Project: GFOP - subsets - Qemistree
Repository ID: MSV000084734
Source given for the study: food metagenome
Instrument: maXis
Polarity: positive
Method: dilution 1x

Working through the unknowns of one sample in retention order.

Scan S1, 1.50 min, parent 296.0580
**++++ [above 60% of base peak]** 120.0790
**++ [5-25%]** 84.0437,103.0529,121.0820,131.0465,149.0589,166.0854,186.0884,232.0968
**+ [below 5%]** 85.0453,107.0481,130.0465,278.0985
Tentative formulas, best first: C13H14NO5S+ (score 0.59, explains 78%). If right, neutral C13H13NO5S, [M+H]+. Assuming C13H14NO5S+: peaks explained: 232.0968 C13H14NO3+, 186.0884 C12H12NO+, 166.0854 C9H12NO2+, 149.0589 C9H9O2+, 131.0465 C9H7O+, 120.0790 C8H10N+, 103.0529 C8H7+, 84.0437 C4H6NO+. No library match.

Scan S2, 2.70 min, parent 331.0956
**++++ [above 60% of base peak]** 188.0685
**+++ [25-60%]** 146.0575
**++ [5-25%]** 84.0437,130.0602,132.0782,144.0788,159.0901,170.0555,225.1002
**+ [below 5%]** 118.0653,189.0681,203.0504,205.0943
Formula: undetermined. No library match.

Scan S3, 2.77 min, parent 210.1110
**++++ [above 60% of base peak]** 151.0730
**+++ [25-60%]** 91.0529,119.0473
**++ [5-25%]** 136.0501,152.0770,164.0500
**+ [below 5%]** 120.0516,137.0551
Mass differences fit C3H9NO2 to 119.0473. Tentative formulas, best first: C11H16NO3+ (score 0.74, explains 78%). If right, neutral C11H15NO3, [M+H]+. Assuming C11H16NO3+: assigned ions: 151.0730 C9H11O2+, 119.0473 C8H7O+, 91.0529 C7H7+. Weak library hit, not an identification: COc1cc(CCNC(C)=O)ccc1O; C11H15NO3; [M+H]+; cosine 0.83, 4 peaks.

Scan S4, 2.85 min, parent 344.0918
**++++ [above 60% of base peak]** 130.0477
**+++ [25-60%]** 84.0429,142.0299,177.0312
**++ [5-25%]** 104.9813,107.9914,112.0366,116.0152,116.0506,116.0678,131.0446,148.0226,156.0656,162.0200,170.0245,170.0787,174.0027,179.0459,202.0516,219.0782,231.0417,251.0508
Small ions: 116.0678 C5H10NO2+. Tentative formulas, best first: C11H23NO7PS+ (score 0.08, explains 96%). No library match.

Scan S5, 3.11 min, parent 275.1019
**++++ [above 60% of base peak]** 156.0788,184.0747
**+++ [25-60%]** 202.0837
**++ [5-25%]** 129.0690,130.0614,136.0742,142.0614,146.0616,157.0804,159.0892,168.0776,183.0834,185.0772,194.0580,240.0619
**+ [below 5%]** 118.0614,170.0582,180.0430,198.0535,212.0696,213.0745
Tentative formulas, best first: C14H15N2O4+ (score 0.68, explains 89%). If right, neutral C14H14N2O4, [M+H]+. Assuming C14H15N2O4+: peaks explained: 240.0619 C14H10NO3+, 202.0837 C12H12NO2+, 198.0535 C12H8NO2+, 194.0580 C13H8NO+, 184.0747 C12H10NO+, 168.0776 C12H10N+, 159.0892 C10H11N2+, 156.0788 C11H10N+, 136.0742 C8H10NO+, 129.0690 C10H9+. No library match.

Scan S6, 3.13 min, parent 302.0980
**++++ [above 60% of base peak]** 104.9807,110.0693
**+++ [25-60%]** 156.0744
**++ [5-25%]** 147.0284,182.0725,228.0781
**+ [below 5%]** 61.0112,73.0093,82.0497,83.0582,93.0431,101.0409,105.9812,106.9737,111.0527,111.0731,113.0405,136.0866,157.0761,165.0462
Tentative formulas, best first: C12H20N3O2S2+ (score 0.15, explains 94%). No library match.

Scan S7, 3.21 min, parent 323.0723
**++++ [above 60% of base peak]** 104.9816
**++ [5-25%]** 84.0432 [C4H6NO+],102.0529 [C4H8NO2+ (*CCC(N)C(=O)O)],106.9760,120.0095 [C3H6NO2S+],130.0480 [C5H8NO3+ (*C(=O)CCC(N)C(=O)O)],176.9987 [C9H5O2S+],186.0209 [C7H8NO3S+],194.0285 [C6H12NO2S2+ (*NC(CSSCC=C)C(=O)O)],199.0683 [C8H11N2O4+],203.0491,232.0241 [C8H10NO5S+]
**+ [below 5%]** 105.9818,130.9946,148.0220,156.0431,191.0814,249.0528 [C8H13N2O5S+ (*SCC(NC(=O)CCC(N)C(=O)O)C(=O)O)]
[M+H]+ of C11H18N2O5S2, probably gamma-glutamyl-S-allylmercaptocysteine, C=CCSSCC(NC(=O)CCC(N)C(=O)O)C(=O)O.
Structure candidates for C11H18N2O5S2 [M+H]+, most likely first: gamma-glutamyl-S-allylmercaptocysteine, C=CCSSCC(NC(=O)CCC(N)C(=O)O)C(=O)O (0.76); other (0.24)

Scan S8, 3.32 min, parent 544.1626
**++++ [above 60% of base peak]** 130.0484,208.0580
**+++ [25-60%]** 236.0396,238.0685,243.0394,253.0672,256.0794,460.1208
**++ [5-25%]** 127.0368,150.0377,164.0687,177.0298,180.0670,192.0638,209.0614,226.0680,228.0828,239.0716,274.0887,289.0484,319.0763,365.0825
Tentative formulas, best first: C23H30NO14+ (score 0.44, explains 96%); C27H30NO9S+ (score 0.24, explains 100%). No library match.

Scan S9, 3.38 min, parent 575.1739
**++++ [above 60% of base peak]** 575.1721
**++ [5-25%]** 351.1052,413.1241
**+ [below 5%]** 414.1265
Ion formula probably C26H32NaO13+.

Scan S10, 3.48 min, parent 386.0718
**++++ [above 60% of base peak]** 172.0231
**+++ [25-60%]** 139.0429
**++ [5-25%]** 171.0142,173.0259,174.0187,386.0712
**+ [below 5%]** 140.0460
Tentative formulas, best first: C16H20NO6S2+ (score 0.15, explains 100%). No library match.

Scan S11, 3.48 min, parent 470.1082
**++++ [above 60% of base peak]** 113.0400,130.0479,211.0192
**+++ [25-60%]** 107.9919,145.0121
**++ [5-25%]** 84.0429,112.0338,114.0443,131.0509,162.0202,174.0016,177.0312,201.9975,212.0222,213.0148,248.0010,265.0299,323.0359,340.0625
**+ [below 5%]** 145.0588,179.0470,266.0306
Tentative formulas, best first: C20H24NO10S+ (score 0.29, explains 100%). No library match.

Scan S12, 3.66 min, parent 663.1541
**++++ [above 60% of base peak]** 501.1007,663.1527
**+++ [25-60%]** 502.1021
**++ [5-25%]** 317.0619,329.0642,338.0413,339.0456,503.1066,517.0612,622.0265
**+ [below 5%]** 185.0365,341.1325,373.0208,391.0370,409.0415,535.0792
Ion formula C28H32NaO17+; adduct and structure open.

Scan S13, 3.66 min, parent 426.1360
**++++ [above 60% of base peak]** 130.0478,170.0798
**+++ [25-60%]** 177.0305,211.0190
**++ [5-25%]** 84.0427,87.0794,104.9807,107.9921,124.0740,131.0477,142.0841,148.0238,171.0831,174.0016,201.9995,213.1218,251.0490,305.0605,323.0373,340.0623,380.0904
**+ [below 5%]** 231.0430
Tentative formulas, best first: C17H25NNaO10+ (score 0.23, explains 100%). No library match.

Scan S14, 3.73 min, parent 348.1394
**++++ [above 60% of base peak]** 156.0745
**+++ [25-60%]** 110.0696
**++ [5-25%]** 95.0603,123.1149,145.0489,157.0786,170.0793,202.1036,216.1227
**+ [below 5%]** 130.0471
Small ions: 95.0603 C5H7N2+. Tentative formulas, best first: C13H22N3O8+ (score 0.45, explains 93%). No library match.

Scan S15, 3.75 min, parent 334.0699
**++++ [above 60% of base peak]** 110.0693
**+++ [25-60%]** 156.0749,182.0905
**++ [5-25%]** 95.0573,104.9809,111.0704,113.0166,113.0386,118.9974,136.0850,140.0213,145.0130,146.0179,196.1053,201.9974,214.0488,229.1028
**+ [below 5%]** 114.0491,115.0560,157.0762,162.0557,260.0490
Tentative formulas, best first: C11H16N3O7S+ (score 0.22, explains 94%). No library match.

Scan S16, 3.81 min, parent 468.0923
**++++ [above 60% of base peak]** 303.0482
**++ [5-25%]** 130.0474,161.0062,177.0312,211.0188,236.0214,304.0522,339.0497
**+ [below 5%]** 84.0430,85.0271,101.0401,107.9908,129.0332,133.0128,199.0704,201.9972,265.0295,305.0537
Tentative formulas, best first: C20H22NO10S+ (score 0.12, explains 97%). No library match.

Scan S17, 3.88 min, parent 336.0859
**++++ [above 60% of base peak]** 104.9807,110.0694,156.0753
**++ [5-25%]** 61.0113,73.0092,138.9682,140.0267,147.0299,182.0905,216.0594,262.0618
Tentative formulas, best first: C11H18N3O7S+ (score 0.15, explains 100%). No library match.

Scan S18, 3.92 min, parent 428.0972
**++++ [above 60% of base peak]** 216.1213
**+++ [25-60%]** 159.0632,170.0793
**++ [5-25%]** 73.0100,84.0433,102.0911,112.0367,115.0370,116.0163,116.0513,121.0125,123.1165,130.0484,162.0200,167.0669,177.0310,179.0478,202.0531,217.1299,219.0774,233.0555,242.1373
Small ions: 123.1165 C9H15+. Tentative formulas, best first: C18H22NO9S+ (score 0.20, explains 100%). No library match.

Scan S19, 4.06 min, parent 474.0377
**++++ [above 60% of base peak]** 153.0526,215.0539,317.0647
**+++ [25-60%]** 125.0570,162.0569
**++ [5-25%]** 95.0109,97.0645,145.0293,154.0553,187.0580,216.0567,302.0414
Formula: undetermined. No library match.

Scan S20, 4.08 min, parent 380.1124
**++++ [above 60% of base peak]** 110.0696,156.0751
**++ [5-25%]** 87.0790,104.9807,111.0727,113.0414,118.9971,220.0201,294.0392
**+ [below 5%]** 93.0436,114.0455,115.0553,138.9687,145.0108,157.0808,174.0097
Tentative formulas, best first: C16H23NNaO6S+ (score 0.10, explains 92%). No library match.

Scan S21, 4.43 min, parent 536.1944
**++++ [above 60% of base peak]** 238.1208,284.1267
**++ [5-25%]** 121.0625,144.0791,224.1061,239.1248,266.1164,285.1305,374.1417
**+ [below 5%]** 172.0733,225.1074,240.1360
Tentative formulas, best first: C22H34NO14+ (score 0.50, explains 96%); C20H35NNaO14+ (score 0.09, explains 96%). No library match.

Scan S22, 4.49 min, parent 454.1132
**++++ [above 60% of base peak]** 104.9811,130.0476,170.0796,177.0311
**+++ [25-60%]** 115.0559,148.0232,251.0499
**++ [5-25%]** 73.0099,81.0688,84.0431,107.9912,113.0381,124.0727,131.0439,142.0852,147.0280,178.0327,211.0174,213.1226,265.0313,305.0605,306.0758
Small ions: 113.0381 C9H5+. Tentative formulas, best first: C18H25NNaO9S+ (score 0.10, explains 100%). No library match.
